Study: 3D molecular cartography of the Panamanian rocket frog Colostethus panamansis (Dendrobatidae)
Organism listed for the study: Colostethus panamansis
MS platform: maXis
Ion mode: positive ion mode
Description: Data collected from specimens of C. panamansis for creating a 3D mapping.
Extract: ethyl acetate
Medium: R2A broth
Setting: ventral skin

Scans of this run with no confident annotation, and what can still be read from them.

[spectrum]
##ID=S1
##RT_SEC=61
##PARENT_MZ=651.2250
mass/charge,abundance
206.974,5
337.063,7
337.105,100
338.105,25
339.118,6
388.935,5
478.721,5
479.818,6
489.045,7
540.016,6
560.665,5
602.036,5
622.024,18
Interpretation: Best ion formula, uncertain: C36H36NaO10+. A better scan would help confirm this.
Fragment ions: 206.974: C3H4NaO9+

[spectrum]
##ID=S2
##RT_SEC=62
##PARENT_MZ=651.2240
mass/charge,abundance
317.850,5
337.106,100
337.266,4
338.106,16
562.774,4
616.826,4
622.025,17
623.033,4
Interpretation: Best ion formula, uncertain: C36H36NaO10+. A better scan would help confirm this.

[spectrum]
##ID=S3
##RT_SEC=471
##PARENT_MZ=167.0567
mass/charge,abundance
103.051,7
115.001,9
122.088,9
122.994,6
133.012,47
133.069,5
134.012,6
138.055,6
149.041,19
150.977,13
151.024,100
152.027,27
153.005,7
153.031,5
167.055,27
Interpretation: Likely formula C5H10O6 ([M+H]+, ion C5H11O6+). A better scan would help confirm this.
Fragment ions: 167.055: C5H11O6+ (precursor); 151.024: C4H7O6+ (loss of CH4); 133.012: C4H5O5+ (loss of CH6O); 122.994: C2H3O6+ (loss of C3H8); 115.001: C4H3O4+ (loss of CH8O2)

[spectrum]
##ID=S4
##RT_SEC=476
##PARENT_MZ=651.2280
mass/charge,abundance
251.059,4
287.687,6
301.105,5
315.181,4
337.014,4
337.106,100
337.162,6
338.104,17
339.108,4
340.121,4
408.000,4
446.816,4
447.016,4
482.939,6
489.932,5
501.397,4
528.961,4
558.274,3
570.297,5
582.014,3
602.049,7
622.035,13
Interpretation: [2M+Na]+ of C18H18O5; best candidate, uncertain: Diethylene glycol dibenzoate, O=C(OCCOCCOC(=O)c1ccccc1)c1ccccc1. This ion alone may not settle the call.

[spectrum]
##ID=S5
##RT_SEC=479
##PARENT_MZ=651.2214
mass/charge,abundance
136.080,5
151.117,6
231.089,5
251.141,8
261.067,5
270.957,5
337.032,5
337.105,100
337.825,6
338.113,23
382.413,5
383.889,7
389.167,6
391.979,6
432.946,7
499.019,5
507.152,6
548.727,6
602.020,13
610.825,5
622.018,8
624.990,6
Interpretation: [2M+Na]+ of C18H18O5, probably Diethylene glycol dibenzoate, O=C(OCCOCCOC(=O)c1ccccc1)c1ccccc1. This ion alone may not settle the call.
Fragment ions: 231.089: C10H15O6+

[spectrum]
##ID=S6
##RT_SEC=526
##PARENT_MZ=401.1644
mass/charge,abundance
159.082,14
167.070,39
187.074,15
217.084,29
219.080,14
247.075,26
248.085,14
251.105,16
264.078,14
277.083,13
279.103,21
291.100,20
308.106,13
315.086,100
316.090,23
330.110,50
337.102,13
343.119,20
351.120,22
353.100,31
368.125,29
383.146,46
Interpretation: Likely formula C22H24O7 ([M+H]+, ion C22H25O7+). A better scan would help confirm this.
Fragment ions: 383.146: C22H23O6+ (loss of H2O); 353.100: C20H17O6+ (loss of C2H8O); 351.120: C21H19O5+ (loss of CH6O2); 343.119: C19H19O6+ (loss of C3H6O); 315.086: C17H15O6+ (loss of C5H10O); 291.100: C19H15O3+ (loss of C3H10O4); 279.103: C18H15O3+ (loss of C4H10O4); 251.105: C17H15O2+ (loss of C5H10O5); 219.080: C16H11O+ (loss of C6H14O6); 217.084: C13H13O3+ (loss of C9H12O4); 187.074: C12H11O2+; 167.070: C9H11O3+; 159.082: C11H11O+

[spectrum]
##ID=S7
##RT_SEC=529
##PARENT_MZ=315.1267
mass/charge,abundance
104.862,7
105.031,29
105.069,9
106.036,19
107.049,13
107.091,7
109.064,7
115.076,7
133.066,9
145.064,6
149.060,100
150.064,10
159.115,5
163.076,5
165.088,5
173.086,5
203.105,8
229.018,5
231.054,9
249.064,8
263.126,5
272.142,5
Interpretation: [M+H]+ of C18H18O5; a weak lead is Diethylene glycol dibenzoate, O=C(OCCOCCOC(=O)c1ccccc1)c1ccccc1 or something close to it. A better scan would help confirm this.
Ranked candidates for C18H18O5 [M+H]+: Diethylene glycol dibenzoate, O=C(OCCOCCOC(=O)c1ccccc1)c1ccccc1: 0.31; not listed: 0.69
Fragment ions: 203.105: C13H15O2+ (loss of C5H4O3); 163.076: C10H11O2+ (loss of C8H8O3); 149.060: C9H9O2+ (loss of C9H10O3); 145.064: C10H9O+ (loss of C8H10O4); 133.066: C9H9O+ (loss of C9H10O4); 115.076: C6H11O2+; 109.064: C7H9O+; 107.049: C7H7O+; 105.069: C8H9+

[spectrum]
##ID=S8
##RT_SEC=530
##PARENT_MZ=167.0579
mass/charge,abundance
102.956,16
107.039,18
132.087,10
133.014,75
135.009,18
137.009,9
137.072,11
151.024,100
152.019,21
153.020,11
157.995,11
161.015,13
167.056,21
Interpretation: Tentative formulas, best first: C6H7N4O2+, score 0.19.

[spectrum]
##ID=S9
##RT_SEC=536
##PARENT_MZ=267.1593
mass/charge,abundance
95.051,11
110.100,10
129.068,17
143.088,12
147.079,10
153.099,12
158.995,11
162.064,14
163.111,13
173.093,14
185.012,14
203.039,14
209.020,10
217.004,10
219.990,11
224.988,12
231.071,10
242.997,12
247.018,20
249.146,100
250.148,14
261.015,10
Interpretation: Tentative formulas, best first: C15H23O4+, score 0.51. If C15H23O4+: peaks explained: 249.146 C15H21O3+, 163.111 C11H15O+, 147.079 C10H11O+, 129.068 C10H9+, 95.051 C6H7O+.

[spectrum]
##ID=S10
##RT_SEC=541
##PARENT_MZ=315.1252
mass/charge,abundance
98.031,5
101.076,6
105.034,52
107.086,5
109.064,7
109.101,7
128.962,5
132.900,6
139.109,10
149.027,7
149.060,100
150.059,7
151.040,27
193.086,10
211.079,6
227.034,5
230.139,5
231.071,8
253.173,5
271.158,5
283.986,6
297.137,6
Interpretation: [M+H]+ of C18H18O5; probably Diethylene glycol dibenzoate, O=C(OCCOCCOC(=O)c1ccccc1)c1ccccc1 or a near isomer.
Ranked candidates for C18H18O5 [M+H]+: Diethylene glycol dibenzoate, O=C(OCCOCCOC(=O)c1ccccc1)c1ccccc1: 0.43; not listed: 0.57
Fragment ions: 227.034: C13H7O4+ (loss of C5H12O); 193.086: C11H13O3+ (loss of C7H6O2); 151.040: C8H7O3+ (loss of C10H12O2); 149.060: C9H9O2+ (loss of C9H10O3); 109.101: C8H13+; 109.064: C7H9O+; 107.086: C8H11+; 105.034: C7H5O+

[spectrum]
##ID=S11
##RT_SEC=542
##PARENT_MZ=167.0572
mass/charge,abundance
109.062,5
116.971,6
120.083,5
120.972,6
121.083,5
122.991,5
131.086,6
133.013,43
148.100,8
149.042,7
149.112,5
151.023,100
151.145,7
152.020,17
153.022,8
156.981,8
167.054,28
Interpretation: Best ion formula, uncertain: C5H11O6+. A better scan would help confirm this.
Fragment ions: 167.054: C5H11O6+ (precursor); 151.023: C4H7O6+ (loss of CH4); 133.013: C4H5O5+ (loss of CH6O); 122.991: C2H3O6+ (loss of C3H8)

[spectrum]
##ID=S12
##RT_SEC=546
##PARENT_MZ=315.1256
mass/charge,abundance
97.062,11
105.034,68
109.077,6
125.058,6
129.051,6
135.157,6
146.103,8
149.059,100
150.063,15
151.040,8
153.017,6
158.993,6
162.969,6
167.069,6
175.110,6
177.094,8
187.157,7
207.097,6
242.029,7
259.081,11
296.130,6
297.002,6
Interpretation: [M+H]+ of C18H18O5; a weak lead is Diethylene glycol dibenzoate, O=C(OCCOCCOC(=O)c1ccccc1)c1ccccc1 or something close to it.
Ranked candidates for C18H18O5 [M+H]+: Diethylene glycol dibenzoate, O=C(OCCOCCOC(=O)c1ccccc1)c1ccccc1: 0.43; not listed: 0.57
Fragment ions: 175.110: C12H15O+ (loss of C6H4O4); 167.069: C9H11O3+ (loss of C9H8O2); 153.017: C7H5O4+ (loss of C11H14O); 151.040: C8H7O3+ (loss of C10H12O2); 149.059: C9H9O2+ (loss of C9H10O3); 105.034: C7H5O+

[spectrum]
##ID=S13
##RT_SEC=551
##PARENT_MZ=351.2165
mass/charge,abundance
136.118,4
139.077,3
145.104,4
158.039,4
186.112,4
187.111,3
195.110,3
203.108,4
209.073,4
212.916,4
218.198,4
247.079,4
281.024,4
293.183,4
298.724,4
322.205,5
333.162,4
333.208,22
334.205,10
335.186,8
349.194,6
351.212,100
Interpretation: Best ion formula, uncertain: C20H31O5+. A better scan would help confirm this.

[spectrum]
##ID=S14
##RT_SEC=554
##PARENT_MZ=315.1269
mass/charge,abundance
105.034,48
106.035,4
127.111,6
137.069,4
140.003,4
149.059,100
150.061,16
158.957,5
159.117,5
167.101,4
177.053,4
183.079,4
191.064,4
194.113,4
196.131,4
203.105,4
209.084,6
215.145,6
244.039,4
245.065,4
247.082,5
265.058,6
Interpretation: [M+H]+ of C18H18O5; probably Diethylene glycol dibenzoate, O=C(OCCOCCOC(=O)c1ccccc1)c1ccccc1 or a near isomer.
Ranked candidates for C18H18O5 [M+H]+: Diethylene glycol dibenzoate, O=C(OCCOCCOC(=O)c1ccccc1)c1ccccc1: 0.42; not listed: 0.58
Fragment ions: 215.145: C15H19O+ (loss of C3O4); 159.117: C12H15+ (loss of C6H4O5); 149.059: C9H9O2+ (loss of C9H10O3); 105.034: C7H5O+

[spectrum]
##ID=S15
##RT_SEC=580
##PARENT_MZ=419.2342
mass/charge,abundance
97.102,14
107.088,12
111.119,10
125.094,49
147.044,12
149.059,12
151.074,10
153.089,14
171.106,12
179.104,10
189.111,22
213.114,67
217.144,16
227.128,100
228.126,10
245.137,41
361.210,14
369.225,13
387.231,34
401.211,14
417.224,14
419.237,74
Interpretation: Small ions: 111.119 C8H15+, 97.102 C7H13+.

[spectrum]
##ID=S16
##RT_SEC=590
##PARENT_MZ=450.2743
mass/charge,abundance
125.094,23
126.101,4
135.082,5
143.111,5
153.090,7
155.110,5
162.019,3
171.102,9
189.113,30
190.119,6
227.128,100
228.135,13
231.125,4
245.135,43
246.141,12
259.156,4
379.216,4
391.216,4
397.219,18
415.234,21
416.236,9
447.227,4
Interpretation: Best ion formula, uncertain: C21H40NO9+.
Fragment ions: 415.234: C21H35O8+ (loss of H2O + NH3); 397.219: C21H33O7+ (loss of 2 H2O + NH3); 259.156: C13H23O5+ (loss of C8H17NO4); 245.135: C19H17+; 231.125: C11H19O5+; 227.128: C12H19O4+; 189.113: C9H17O4+; 171.102: C9H15O3+; 153.090: C9H13O2+; 135.082: C9H11O+; 125.094: C8H13O+

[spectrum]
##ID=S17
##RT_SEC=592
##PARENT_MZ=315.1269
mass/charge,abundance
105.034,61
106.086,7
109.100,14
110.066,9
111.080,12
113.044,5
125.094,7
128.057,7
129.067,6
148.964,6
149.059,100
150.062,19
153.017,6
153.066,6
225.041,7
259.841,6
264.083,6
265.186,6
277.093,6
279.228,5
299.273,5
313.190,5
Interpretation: [M+H]+ of C18H18O5; best candidate, uncertain: Diethylene glycol dibenzoate, O=C(OCCOCCOC(=O)c1ccccc1)c1ccccc1. A better scan would help confirm this.
Ranked candidates for C18H18O5 [M+H]+: Diethylene glycol dibenzoate, O=C(OCCOCCOC(=O)c1ccccc1)c1ccccc1: 0.55; not listed: 0.45
Fragment ions: 153.017: C7H5O4+ (loss of C11H14O); 149.059: C9H9O2+ (loss of C9H10O3); 125.094: C8H13O+ (loss of C10H6O4); 111.080: C7H11O+; 109.100: C8H13+; 105.034: C7H5O+

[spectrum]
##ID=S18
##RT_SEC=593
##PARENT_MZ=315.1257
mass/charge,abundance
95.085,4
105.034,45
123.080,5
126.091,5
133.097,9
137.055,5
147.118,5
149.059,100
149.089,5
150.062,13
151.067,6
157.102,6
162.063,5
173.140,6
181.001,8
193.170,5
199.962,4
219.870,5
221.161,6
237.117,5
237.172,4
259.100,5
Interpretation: [M+H]+ of C18H18O5; a weak lead is Diethylene glycol dibenzoate, O=C(OCCOCCOC(=O)c1ccccc1)c1ccccc1 or something close to it.
Ranked candidates for C18H18O5 [M+H]+: Diethylene glycol dibenzoate, O=C(OCCOCCOC(=O)c1ccccc1)c1ccccc1: 0.43; not listed: 0.57
Fragment ions: 157.102: C12H13+ (loss of C6H6O5); 149.059: C9H9O2+ (loss of C9H10O3); 147.118: C11H15+ (loss of C7H4O5); 123.080: C8H11O+ (loss of C10H8O4); 105.034: C7H5O+; 95.085: C7H11+

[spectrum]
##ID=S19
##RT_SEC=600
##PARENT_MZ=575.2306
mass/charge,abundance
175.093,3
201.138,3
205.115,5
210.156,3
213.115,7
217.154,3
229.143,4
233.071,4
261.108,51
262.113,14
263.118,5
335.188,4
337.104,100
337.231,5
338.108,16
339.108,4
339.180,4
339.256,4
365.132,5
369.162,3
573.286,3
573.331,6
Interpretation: Best ion formula, uncertain: C31H36NaO9+.
Fragment ions: 261.108: C13H18NaO4+

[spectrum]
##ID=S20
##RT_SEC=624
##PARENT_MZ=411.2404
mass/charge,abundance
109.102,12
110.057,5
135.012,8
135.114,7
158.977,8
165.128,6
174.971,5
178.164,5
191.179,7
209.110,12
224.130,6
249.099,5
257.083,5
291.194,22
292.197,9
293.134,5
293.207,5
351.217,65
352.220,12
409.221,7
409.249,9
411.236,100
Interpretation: Mass differences fit C2H4O2 to 351.217. Small ions: 109.102 C8H13+.

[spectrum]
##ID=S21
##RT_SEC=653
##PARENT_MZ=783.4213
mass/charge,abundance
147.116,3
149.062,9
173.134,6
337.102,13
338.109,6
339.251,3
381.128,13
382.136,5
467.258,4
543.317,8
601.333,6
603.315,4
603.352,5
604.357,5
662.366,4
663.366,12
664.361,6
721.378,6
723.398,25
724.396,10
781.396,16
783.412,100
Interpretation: Mass differences fit C2H4O2 to 723.398, C6H12O6 to 603.352.

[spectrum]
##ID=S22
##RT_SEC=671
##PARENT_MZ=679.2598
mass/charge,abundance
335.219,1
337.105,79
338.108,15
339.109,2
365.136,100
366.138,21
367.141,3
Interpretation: Tentative formulas, best first: C33H43O15+, score 0.40.
